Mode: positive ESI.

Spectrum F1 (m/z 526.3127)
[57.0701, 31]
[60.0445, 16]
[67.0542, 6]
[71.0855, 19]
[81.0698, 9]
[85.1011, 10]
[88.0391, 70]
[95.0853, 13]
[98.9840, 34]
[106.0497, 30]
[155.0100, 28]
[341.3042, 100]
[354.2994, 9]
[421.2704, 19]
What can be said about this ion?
A weak lead: LPS 18:0, C24H48NO9P, [M+H]+. Eluted at 3.6 min.
Peaks: 421.2704 = C21H42O6P+; 354.2994 = C21H40NO3+; 341.3042 = C21H41O3+; 155.0100 = C3H8O5P+; 106.0497 = C3H8NO3+; 98.9840 = H4O4P+; 95.0853 = C7H11+; 88.0391 = C3H6NO2+; 85.1011 = C6H13+; 81.0698 = C6H9+; 71.0855 = C5H11+; 67.0542 = C5H7+; 60.0445 = C2H6NO+; 57.0701 = C4H9+

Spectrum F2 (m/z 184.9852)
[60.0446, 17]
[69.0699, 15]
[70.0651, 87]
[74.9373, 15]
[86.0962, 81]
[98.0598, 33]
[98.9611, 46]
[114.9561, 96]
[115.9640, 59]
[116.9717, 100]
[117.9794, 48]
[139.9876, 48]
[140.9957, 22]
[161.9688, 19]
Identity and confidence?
Likely inorganic or metal-containing ion. Eluted at 3.6 min.

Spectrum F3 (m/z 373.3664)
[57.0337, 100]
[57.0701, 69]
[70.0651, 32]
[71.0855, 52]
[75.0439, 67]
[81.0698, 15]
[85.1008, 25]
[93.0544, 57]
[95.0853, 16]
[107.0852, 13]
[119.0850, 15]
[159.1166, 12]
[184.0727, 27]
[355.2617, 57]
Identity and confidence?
Fragments with one fitting formula: 159.1166 C12H15+, 119.0850 C9H11+, 107.0852 C8H11+, 95.0853 C7H11+, 93.0544 C3H9O3+, 85.1008 C6H13+, 81.0698 C6H9+, 75.0439 C3H7O2+, 71.0855 C5H11+, 70.0651 C4H8N+, 57.0701 C4H9+, 57.0337 C3H5O+. No confident formula. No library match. Eluted at 3.7 min.

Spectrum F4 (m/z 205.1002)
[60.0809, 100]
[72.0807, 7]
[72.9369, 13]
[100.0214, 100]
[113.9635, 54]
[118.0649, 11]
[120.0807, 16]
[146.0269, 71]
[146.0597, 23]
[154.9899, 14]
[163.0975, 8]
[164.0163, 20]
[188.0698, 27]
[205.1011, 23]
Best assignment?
Precursor loses C3H9N to 146.0269. Candidate ion formulas, none certain: C8H17N2O2S+ (score 0.69, explains 52%). Top candidate: [M+H]+ of C8H16N2O2S. Under C8H17N2O2S+: main product ions: 146.0269 C5H8NO2S+, 120.0807 C8H10N+, 118.0649 C8H8N+, 100.0214 C4H6NS+, 72.0807 C4H10N+, 60.0809 C3H10N+. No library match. Eluted at 3.7 min.

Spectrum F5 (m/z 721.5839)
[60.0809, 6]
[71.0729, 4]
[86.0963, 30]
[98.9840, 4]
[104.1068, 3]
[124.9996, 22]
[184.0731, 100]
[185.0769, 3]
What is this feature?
Candidate ion formulas, none certain: C39H82N2O7P+ (score 0.85, explains 100%). Top candidate: [M+H]+ of C39H81N2O7P. Under C39H82N2O7P+: main product ions: 184.0731 C5H15NO4P+, 124.9996 C2H6O4P+, 86.0963 C5H12N+, 60.0809 C3H10N+. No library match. Eluted at 3.8 min.

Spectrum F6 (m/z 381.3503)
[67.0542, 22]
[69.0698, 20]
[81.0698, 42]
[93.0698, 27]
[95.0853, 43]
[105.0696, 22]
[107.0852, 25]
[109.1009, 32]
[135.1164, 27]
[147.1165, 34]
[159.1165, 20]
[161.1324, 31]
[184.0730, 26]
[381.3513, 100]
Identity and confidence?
Fragments with one fitting formula: 161.1324 C12H17+, 159.1165 C12H15+, 147.1165 C11H15+, 135.1164 C10H15+, 109.1009 C8H13+, 107.0852 C8H11+, 105.0696 C8H9+, 95.0853 C7H11+, 93.0698 C7H9+, 81.0698 C6H9+, 69.0698 C5H9+, 67.0542 C5H7+. No confident formula. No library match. Eluted at 3.8 min.

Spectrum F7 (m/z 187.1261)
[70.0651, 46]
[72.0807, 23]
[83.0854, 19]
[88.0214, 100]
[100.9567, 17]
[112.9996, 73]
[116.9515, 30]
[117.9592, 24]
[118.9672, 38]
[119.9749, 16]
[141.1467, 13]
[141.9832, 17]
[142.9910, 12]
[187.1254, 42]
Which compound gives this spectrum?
[M+H]+ of C9H18N2S; best candidate, uncertain: 3-cyclohexyl-1,1-dimethylthiourea, CN(C)C(=S)NC1CCCCC1. Eluted at 3.8 min.

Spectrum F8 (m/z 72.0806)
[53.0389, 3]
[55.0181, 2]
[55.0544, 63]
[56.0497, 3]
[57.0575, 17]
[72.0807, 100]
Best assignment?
Ion formula C4H10N+; adduct and structure open. Eluted at 3.9 min.
Peaks: 72.0807 = precursor; 56.0497 = C3H6N+ (CH4 lost); 55.0544 = C4H7+ (NH3 lost)

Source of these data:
Organism or sample type: Mus musculus
Instrument: Q Exactive
Treatment: uninfected control
Setting: ileum
Distance from anus: 15 cm
Time: 89 days post infection
Health: healthy
Material: small intestine tissue
Method: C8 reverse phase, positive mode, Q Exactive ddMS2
Project: Mice GIMap Small-Intestine Positive
